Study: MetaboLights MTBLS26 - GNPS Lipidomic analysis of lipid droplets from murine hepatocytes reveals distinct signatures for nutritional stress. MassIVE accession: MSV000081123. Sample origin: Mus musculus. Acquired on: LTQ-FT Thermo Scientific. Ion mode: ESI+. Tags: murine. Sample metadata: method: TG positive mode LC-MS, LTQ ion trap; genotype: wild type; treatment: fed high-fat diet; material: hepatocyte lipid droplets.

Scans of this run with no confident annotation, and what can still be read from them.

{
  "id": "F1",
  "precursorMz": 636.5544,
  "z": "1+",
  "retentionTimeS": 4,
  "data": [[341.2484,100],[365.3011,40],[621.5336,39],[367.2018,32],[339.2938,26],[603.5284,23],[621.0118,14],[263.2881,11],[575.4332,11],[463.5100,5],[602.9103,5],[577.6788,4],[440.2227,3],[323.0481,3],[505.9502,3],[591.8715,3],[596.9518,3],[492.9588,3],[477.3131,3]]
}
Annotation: Tentative composition C39H74NO5+. Confidence 0.57.
Peak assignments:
341.2484 = C23H33O2+

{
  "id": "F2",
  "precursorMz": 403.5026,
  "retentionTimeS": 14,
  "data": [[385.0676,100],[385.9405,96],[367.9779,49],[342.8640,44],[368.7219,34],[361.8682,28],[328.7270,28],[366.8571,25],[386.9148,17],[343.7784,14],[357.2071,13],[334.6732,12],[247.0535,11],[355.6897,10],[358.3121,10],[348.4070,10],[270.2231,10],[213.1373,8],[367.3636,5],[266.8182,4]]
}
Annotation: Likely inorganic or metal-containing ion. Confidence 0.65.

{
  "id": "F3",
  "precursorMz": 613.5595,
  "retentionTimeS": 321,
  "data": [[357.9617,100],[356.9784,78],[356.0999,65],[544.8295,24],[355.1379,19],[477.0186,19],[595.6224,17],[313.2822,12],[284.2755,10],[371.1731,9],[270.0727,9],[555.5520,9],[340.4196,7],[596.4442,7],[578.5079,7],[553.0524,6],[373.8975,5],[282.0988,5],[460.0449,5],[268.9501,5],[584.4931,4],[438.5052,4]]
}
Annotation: Tentative composition C37H74NO5+. What was isolated is the M+1 isotope of that ion.

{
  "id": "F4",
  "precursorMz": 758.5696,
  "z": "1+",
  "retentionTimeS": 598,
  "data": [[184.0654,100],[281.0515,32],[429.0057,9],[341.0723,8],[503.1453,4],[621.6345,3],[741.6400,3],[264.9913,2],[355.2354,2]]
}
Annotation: Tentative composition C42H81NO8P+. Confidence 0.65.

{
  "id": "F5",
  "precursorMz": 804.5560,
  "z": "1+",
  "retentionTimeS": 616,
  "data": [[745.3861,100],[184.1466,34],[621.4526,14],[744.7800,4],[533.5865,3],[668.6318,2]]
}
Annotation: Tentative composition C46H79NO8P+. Some main peaks are unassigned, so the spectrum may be mixed.

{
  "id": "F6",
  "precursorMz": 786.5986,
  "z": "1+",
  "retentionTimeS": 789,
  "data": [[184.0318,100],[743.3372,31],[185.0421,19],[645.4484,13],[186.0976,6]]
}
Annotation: Tentative composition C44H85NO8P+. Confidence 0.55.
Peak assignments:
645.4484 = C35H66O8P+ (loss of C9H19N)

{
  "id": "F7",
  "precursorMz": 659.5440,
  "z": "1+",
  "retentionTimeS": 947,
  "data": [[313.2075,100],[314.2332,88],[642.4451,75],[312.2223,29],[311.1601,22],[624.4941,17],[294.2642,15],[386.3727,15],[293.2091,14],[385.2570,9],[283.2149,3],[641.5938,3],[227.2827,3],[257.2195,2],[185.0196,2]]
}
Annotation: Tentative composition C41H72NO5+. What was isolated is the M+1 isotope of that ion.

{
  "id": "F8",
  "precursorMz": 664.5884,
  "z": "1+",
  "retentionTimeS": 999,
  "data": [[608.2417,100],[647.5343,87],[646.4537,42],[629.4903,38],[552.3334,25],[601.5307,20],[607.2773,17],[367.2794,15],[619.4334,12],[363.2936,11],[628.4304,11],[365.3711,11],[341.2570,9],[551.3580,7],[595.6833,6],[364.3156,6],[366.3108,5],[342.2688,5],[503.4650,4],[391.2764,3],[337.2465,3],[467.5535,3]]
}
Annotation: Tentative composition C41H78NO5+. Some main peaks are unassigned, so the spectrum may be mixed.

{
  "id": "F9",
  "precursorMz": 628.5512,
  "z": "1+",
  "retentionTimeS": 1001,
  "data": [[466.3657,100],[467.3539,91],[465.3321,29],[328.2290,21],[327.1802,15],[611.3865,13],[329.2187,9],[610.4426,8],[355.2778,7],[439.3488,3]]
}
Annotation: Tentative composition C37H74NO6+. Some main peaks are unassigned, so the spectrum may be mixed.

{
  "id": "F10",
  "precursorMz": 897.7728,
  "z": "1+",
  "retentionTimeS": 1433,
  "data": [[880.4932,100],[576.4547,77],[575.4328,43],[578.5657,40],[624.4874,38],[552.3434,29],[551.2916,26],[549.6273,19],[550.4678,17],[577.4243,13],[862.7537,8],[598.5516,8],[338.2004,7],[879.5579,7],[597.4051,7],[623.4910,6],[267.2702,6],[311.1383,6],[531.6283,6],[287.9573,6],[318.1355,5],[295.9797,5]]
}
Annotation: Tentative composition C57H102NO6+. What was isolated is the M+1 isotope of that ion.

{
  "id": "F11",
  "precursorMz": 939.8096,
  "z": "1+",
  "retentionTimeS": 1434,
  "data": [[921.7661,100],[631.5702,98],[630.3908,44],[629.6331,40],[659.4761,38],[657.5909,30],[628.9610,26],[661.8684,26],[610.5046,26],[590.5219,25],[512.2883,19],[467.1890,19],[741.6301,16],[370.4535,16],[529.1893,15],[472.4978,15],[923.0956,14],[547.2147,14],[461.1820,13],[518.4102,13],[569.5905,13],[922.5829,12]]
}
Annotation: Tentative composition C59H107N2O6+. This ion alone may not settle the call.

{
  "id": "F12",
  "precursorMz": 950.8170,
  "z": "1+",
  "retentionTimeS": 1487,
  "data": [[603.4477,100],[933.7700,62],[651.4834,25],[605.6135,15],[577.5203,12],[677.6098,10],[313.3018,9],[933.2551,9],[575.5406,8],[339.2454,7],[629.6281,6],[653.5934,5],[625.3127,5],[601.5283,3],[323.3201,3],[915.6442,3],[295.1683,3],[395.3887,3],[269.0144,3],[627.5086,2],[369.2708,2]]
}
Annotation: Tentative composition C61H108NO6+. Class: Glycerolipids. Confidence 0.74.
Peak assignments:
575.5406 = C38H71O3+
577.5203 = C37H69O4+
629.6281 = C43H81O2+
677.6098 = C43H81O5+

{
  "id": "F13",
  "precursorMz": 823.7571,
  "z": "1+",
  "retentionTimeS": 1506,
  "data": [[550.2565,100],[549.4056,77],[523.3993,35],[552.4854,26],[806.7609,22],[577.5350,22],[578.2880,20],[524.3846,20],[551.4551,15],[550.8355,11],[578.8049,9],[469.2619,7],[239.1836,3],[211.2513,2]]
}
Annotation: Tentative composition C51H100NO6+. What was isolated is the M+1 isotope of that ion.

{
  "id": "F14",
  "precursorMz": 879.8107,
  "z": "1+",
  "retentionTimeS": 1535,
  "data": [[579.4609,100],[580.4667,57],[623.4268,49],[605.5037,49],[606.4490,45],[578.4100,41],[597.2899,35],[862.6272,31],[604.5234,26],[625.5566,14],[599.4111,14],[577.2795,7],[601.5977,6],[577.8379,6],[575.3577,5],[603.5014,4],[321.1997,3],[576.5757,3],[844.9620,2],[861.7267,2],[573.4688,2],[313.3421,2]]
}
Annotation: Tentative composition C54H107N2O6+. This ion alone may not settle the call. Some main peaks are unassigned, so the spectrum may be mixed.

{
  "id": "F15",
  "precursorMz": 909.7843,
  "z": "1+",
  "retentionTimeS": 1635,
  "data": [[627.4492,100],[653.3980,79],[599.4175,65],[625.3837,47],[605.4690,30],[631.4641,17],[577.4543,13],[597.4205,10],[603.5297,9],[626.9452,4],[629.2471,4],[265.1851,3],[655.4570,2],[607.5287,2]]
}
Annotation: Tentative composition C57H106NaO6+. This ion alone may not settle the call. Some main peaks are unassigned, so the spectrum may be mixed.

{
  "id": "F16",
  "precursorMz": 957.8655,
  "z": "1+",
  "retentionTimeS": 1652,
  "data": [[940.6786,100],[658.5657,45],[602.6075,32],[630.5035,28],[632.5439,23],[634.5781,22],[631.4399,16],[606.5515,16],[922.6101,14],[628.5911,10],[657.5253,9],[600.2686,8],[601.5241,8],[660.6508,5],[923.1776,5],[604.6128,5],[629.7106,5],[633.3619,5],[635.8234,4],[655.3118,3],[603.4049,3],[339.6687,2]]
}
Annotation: Tentative composition C61H114NO6+. What was isolated is the M+1 isotope of that ion.

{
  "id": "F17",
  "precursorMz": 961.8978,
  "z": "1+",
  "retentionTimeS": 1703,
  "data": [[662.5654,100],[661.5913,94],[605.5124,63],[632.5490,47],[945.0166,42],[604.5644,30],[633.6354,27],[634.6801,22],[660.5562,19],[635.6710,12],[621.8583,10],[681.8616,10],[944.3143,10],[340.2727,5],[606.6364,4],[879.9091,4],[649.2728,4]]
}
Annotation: Tentative composition C61H118NO6+. What was isolated is the M+1 isotope of that ion.

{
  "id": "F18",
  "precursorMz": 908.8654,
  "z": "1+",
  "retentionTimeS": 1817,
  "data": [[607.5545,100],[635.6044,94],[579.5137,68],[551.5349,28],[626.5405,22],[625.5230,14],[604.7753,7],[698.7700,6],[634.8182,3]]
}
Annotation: The ion is C57H114NO6+.

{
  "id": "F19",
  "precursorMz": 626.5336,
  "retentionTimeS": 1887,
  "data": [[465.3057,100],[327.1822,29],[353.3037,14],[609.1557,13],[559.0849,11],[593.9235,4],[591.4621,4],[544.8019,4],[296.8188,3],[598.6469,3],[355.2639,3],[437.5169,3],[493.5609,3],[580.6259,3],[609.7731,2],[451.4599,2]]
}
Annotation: Tentative composition C37H72NO6+. A better scan would help confirm this. Some main peaks are unassigned, so the spectrum may be mixed.

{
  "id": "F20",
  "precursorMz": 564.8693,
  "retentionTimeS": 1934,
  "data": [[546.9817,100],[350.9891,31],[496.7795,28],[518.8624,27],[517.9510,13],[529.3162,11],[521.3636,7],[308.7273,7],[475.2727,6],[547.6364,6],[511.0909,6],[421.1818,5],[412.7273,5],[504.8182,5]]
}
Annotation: Likely inorganic or metal-containing ion. Confidence 0.65.

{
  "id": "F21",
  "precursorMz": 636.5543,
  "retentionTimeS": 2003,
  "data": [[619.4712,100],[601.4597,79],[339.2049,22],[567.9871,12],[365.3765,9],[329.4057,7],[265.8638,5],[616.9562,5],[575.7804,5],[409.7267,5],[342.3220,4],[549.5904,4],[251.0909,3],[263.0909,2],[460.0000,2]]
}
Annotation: Tentative composition C39H74NO5+. A better scan would help confirm this. Some main peaks are unassigned, so the spectrum may be mixed.
